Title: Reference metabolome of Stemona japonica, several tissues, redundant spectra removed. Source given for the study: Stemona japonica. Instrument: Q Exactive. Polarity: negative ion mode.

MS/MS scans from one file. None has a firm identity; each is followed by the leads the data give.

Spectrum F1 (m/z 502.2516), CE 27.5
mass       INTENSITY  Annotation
502.2520   100.0      C21H36N5O9- precursor
472.2405   26.7       C20H34N5O8- (CH2O lost)
172.0727   22.3       C6H10N3O3-
130.0874   21.2       C6H12NO2-
442.2302   14.5       C19H32N5O7- (C2H4O2 lost)
242.1873   13.7       C12H24N3O2-
130.0622   13.4       C4H8N3O2-
143.1189   13.2       C7H15N2O-
154.0623   12.2       C6H8N3O2-
115.0513   9.6        C4H7N2O2-
73.0407    9.3        C2H5N2O-
299.2083   6.9        C14H27N4O3-
187.1089   6.6        C8H15N2O3-
484.2430   5.2        C21H34N5O8- (H2O lost)
343.1988   4.8
155.0826   4.6        C7H11N2O2-
112.0514   4.1        C4H6N3O-
151.0880   4.0        C8H11N2O-
ID: Ion formula probably C21H36N5O9-. Confidence 0.62.

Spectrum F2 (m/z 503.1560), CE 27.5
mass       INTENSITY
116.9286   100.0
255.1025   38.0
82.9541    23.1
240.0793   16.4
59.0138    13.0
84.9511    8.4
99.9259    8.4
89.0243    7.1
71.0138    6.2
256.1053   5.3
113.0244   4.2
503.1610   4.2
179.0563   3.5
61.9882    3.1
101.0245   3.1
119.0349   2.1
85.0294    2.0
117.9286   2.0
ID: By mass alone: 89.0243 C3H5O3-, 71.0138 C3H3O2-, 59.0138 C2H3O2-.

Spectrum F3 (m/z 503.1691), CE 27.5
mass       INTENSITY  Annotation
467.1920   100.0      C23H31O10- (HCl lost)
59.0138    52.6       C2H3O2-
305.1393   38.5       C17H21O5- (C6H11ClO5 lost)
71.0138    27.7       C3H3O2-
89.0245    26.3       C3H5O3-
101.0245   20.5       C4H5O3-
503.1719   18.2       C23H32ClO10- precursor
113.0245   15.7       C5H5O3-
361.1504   14.7       C16H25O9- (C7H7ClO lost)
199.0976   13.2       C10H15O4-
179.0562   8.8        C6H11O6-
119.0351   8.5        C4H7O4-
287.1291   8.2        C17H19O4-
57.0345    7.3        C3H5O-
99.0453    7.3        C5H7O2-
85.0295    6.9        C4H5O2-
73.0294    6.7        C3H5O2-
468.1969   6.7
ID: Ion C23H32ClO10-, likely [M+Cl]- of C23H32O10; structure open. Confidence 0.89.

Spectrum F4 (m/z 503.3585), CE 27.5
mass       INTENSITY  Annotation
293.2848   100.0      C20H37O-
91.0400    85.7       C3H7O3-
355.2850   59.0       C21H39O4- (C6H12O4 lost)
429.3216   56.1       C24H45O6- (C3H6O2 lost)
337.2746   55.6       C21H37O3- (C6H14O5 lost)
59.0138    39.8       C2H3O2-
411.3111   32.3       C24H43O5- (C3H8O3 lost)
89.0244    20.8       C3H5O3-
71.0137    8.2        C3H3O2-
277.2174   3.9
294.2879   3.8
430.3237   3.2
61.9883    2.9
356.2901   2.8
338.2776   2.4
69.0936    1.8
291.2690   1.7
311.2950   1.4
ID: Ion formula probably C27H51O8-. Confidence 0.88.

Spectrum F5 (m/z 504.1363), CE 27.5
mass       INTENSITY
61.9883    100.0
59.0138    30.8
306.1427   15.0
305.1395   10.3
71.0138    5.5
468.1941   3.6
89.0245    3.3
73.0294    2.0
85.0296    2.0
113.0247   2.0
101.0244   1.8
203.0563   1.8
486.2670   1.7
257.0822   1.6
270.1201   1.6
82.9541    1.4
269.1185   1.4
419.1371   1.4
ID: By mass alone: 71.0138 C3H3O2-, 59.0138 C2H3O2-.

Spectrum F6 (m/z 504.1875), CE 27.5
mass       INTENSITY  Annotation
257.1185   100.0      C16H17O3-
61.9882    41.0
162.8397   28.2
191.0554   22.4       C7H11O6-
343.0615   18.4
403.2346   16.2
452.0610   16.1
97.8668    16.0
327.6516   16.0
367.8047   15.8
292.7190   15.0
106.0424   14.5       C7H6O-•
ID: Ion formula probably C25H30NO10-. Confidence 0.63.

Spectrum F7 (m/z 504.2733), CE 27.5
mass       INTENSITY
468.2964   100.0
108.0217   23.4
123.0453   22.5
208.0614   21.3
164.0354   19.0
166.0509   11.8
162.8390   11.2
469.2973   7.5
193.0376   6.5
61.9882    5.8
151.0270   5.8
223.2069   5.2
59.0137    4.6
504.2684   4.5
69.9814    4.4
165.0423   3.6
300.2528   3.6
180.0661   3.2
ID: Mass differences fit HCl to 468.2964. By mass alone: 123.0453 C7H7O2-.

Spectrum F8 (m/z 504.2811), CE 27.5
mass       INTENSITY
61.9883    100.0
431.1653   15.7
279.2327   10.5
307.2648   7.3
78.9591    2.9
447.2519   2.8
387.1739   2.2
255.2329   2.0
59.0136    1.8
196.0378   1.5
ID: Ranked ion formulas (unconfirmed): C24H42NO10- (score 0.80, explains 69%). Under C24H42NO10-: fragment formulas: 307.2648 C20H35O2-, 279.2327 C18H31O2-.

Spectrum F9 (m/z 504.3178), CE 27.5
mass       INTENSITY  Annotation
91.0399    100.0      C3H7O3-
387.2754   99.1       C21H39O6- (C4H7NO3 lost)
369.2675   66.9       C24H35NO2-•
313.2385   59.0       C18H33O4- (C7H13NO5 lost)
251.2381   56.6       C17H31O-
69.8933    45.5
295.2273   37.0       C18H31O3-
61.9883    34.2
59.0140    29.7       C2H3O2-
89.0245    20.9       C3H5O3-
369.3077   16.8
300.7567   16.0
497.4556   14.7
148.8089   14.4
54.0566    13.4
215.2246   13.0
ID: Ion formula probably C25H46NO9-. Confidence 0.77.

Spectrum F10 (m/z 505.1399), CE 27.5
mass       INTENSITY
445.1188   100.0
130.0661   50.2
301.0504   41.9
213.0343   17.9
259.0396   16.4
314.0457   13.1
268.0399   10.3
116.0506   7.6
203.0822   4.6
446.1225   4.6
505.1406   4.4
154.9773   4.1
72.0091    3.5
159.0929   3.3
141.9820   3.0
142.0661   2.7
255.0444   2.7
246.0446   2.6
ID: Mass differences fit C2H4O2 to 445.1188. By mass alone: 130.0661 C9H8N-, 116.0506 C8H6N-. Ranked ion formulas (unconfirmed): C22H25N4O8S- (score 0.17, explains 94%).

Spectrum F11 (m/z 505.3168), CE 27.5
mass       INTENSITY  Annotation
505.3168   100.0      C29H45O7- precursor
109.0658   47.9       C7H9O-
461.3269   36.2       C28H45O5- (CO2 lost)
389.3048   9.5
57.0345    8.6        C3H5O-
313.2530   7.9        C22H33O- (C7H12O6 lost)
341.2849   5.2        C24H37O- (C5H8O6 lost)
443.3162   4.6        C28H43O4- (CH2O3 lost)
107.0505   3.2        C7H7O-
355.2986   2.4
367.2637   2.2        C25H35O2- (C4H10O5 lost)
357.2801   1.9
69.0345    1.7
327.2682   1.7
462.3288   1.2
59.0136    1.1
83.0502    0.8
230.0606   0.7
ID: Ion C29H45O7-, likely [M-H]- of C29H46O7; structure open. Confidence 0.78.

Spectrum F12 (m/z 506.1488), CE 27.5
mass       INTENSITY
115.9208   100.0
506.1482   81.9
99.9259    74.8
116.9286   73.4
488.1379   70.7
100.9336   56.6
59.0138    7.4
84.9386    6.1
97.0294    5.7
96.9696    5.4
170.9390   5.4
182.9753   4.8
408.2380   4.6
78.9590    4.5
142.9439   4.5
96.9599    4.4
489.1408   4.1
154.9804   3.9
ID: Mass differences fit H2O to 488.1379. By mass alone: 97.0294 C5H5O2-, 59.0138 C2H3O2-.

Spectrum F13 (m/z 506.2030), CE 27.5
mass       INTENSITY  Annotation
59.0138    100.0      C2H3O2-
384.1821   25.2       C22H26NO5- (C3H6O5 lost)
428.1718   22.6       C23H26NO7- (C2H6O3 lost)
446.1809   21.0       C23H28NO8- (C2H4O2 lost)
402.1930   16.6       C22H28NO6- (C3H4O4 lost)
173.0455   14.8       C7H9O5-
127.0401   13.6       C6H7O3-
302.1482   11.8
73.0295    11.7       C3H5O2-
61.9883    10.9
121.0297   10.1       C7H5O2-
71.0139    8.3        C3H3O2-
370.1660   8.2        C21H24NO5- (C4H8O5 lost)
191.0557   8.0        C7H11O6-
113.0246   6.8        C5H5O3-
139.0404   6.5        C7H7O3-
93.0347    6.4        C6H5O-
137.0244   6.2        C7H5O3-
ID: Ion formula probably C25H32NO10-. Confidence 0.83.

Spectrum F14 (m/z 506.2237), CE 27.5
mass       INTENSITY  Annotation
463.2184   100.0      C21H35O11- (HNCO lost)
71.0138    24.7       C3H3O2-
101.0244   22.5       C4H5O3-
59.0138    18.0       C2H3O2-
161.0455   14.8       C6H9O5-
73.0295    11.4       C3H5O2-
85.0295    10.8       C4H5O2-
113.0244   10.4       C5H5O3-
331.1761   9.7        C16H27O7- (C6H9NO5 lost)
89.0245    8.5        C3H5O3-
99.0090    4.8        C4H3O3-
464.2195   4.5
83.0139    3.1
159.0300   2.1
95.0138    2.0
125.0244   1.8
97.0299    1.5
233.0660   1.5
ID: Ion formula probably C22H36NO12-. Confidence 0.53.

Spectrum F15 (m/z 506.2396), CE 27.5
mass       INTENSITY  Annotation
59.0138    100.0      C2H3O2-
463.2180   19.9
71.0138    5.6        C3H3O2-
101.0243   4.6        C4H5O3-
85.0296    3.3
73.0294    3.1
113.0243   2.9
161.0461   2.7
331.1765   2.5
89.0246    2.2
61.9884    1.4
87.0090    1.3
446.2188   1.2
463.2811   1.2
99.9262    1.1
116.9288   1.0
ID: Ion formula probably C26H36NO9-. Confidence 0.81.

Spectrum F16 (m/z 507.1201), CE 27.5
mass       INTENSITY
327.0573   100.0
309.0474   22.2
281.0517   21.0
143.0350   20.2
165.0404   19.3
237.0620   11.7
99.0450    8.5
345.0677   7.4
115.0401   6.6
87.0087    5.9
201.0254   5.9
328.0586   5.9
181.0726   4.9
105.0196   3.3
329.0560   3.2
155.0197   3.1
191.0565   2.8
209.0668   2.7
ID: Mass differences fit C6H12O6 to 327.0573. By mass alone: 143.0350 C6H7O4-, 115.0401 C5H7O3-, 99.0450 C5H7O2-, 87.0087 C3H3O3-.

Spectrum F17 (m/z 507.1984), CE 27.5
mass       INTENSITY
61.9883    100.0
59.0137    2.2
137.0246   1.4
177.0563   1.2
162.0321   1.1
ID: Ranked ion formulas (unconfirmed): C24H31N2O10- (score 0.72, explains 100%).

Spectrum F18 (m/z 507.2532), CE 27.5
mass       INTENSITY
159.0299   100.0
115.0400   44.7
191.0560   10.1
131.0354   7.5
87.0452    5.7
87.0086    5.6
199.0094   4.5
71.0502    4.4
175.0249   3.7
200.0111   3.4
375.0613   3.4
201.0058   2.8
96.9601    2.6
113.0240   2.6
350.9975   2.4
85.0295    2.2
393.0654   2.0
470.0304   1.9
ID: By mass alone: 159.0299 C6H7O5-, 131.0354 C5H7O4-, 115.0400 C5H7O3-, 87.0452 C4H7O2-, 87.0086 C3H3O3-.

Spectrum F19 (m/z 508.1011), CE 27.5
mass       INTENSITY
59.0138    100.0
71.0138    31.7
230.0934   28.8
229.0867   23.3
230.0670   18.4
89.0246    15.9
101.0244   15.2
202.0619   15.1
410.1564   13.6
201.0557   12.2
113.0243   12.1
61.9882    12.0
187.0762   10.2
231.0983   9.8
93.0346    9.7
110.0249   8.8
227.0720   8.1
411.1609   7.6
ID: By mass alone: 113.0243 C5H5O3-, 110.0249 C5H4NO2-, 101.0244 C4H5O3-, 93.0346 C6H5O-, 89.0246 C3H5O3-, 71.0138 C3H3O2-, 59.0138 C2H3O2-.

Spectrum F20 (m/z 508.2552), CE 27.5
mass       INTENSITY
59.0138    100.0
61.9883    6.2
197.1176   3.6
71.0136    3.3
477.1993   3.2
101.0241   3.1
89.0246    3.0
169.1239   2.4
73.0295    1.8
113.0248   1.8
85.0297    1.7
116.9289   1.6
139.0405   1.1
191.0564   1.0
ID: By mass alone: 59.0138 C2H3O2-. Ranked ion formulas (unconfirmed): C26H38NO9- (score 0.88, explains 90%). The first would be C26H39NO9 as [M-H]-.

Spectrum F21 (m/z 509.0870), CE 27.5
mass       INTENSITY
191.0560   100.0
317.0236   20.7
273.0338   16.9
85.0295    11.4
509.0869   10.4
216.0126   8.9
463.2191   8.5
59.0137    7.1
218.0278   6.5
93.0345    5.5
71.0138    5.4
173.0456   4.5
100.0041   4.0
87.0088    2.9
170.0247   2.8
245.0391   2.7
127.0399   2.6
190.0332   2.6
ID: Ranked ion formulas (unconfirmed): C21H21N2O11S- (score 0.74, explains 95%). The first would be C21H22N2O11S as [M-H]-. Under C21H21N2O11S-: assigned ions: 317.0236 C14H9N2O5S-, 218.0278 C11H8NO2S-, 216.0126 C11H6NO2S-, 191.0560 C7H11O6-, 173.0456 C7H9O5-, 100.0041 C3H2NO3-, 93.0345 C6H5O-, 85.0295 C4H5O2-, 71.0138 C3H3O2-, 59.0137 C2H3O2-.

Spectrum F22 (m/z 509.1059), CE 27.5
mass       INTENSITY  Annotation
135.0453   100.0      C8H7O2-
189.0557   87.1       C11H9O3-
207.0662   82.8       C11H11O4-
413.1084   75.4       C18H21O11- (C2H5ClO2 lost)
96.9601    69.2
473.1299   61.9       C20H25O13- (HCl lost)
149.0609   52.1       C9H9O2-
109.0295   46.3       C6H5O2-
311.0777   35.2       C14H15O8- (C6H11ClO5 lost)
221.0453   32.1       C11H9O5-
161.0608   28.4       C10H9O2-
177.0557   23.0       C10H9O3-
443.1192   14.0       C19H23O12- (CH3ClO lost)
203.0833   13.7
401.1086   13.2       C17H21O11- (C3H5ClO2 lost)
369.1197   12.6       C17H21O9- (C3H5ClO4 lost)
171.0447   10.6       C11H7O2-
231.0662   9.1        C13H11O4-
ID: Ion C20H26ClO13-, likely [M+Cl]- of C20H26O13; structure open. Confidence 0.86.

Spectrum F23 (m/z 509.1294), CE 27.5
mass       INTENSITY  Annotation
167.0348   100.0      C8H7O4-
327.0717   75.3       C14H15O9- (C9H10O4 lost)
152.0114   70.7       C7H4O4-•
509.1316   57.0       C23H25O13- precursor
341.0873   44.6       C15H17O9- (C8H8O4 lost)
108.0216   35.9       C6H4O2-•
183.0297   34.4       C8H7O5-
197.0453   32.7       C9H9O5-
166.0270   19.4       C8H6O4-•
181.0506   17.7       C9H9O4-
123.0452   17.0       C7H7O2-
121.0295   14.4       C7H5O2-
182.0220   14.1       C8H6O5-•
137.0244   14.0       C7H5O3-
153.0556   13.7       C8H9O3-
123.0089   12.8
191.0562   10.7       C7H11O6-
359.0976   10.7       C15H19O10- (C8H6O3 lost)
ID: Tentatively COc1cc(C(=O)O)ccc1OC1OC(COC(=O)c2cc(OC)c(O)c(OC)c2)C(O)C(O)C1O or a related isomer (C23H26O13, [M-H]-). Likely class: Tannins. Confidence 0.52.
Chance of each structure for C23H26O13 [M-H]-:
  COc1cc(C(=O)O)ccc1OC1OC(COC(=O)c2cc(OC)c(O)c(OC)c2)C(O)C(O)C1O (39%)
  none of these (61%)

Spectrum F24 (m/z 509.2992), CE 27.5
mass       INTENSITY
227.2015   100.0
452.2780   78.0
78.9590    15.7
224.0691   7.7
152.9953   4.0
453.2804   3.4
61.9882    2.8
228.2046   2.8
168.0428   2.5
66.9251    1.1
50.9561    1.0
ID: Ranked ion formulas (unconfirmed): C23H46N2O8P- (score 0.10, explains 79%).

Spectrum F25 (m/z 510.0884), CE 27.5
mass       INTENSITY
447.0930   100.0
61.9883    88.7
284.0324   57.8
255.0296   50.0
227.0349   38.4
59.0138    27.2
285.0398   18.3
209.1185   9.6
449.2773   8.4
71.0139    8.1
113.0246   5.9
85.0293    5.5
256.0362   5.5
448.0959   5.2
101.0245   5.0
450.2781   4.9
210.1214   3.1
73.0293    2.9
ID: Ranked ion formulas (unconfirmed): C21H20NO14- (score 0.88, explains 83%). Under C21H20NO14-: fragment formulas: 285.0398 C15H9O6-, 227.0349 C13H7O4-, 113.0246 C5H5O3-, 101.0245 C4H5O3-, 85.0293 C4H5O2-, 71.0139 C3H3O2-, 59.0138 C2H3O2-.
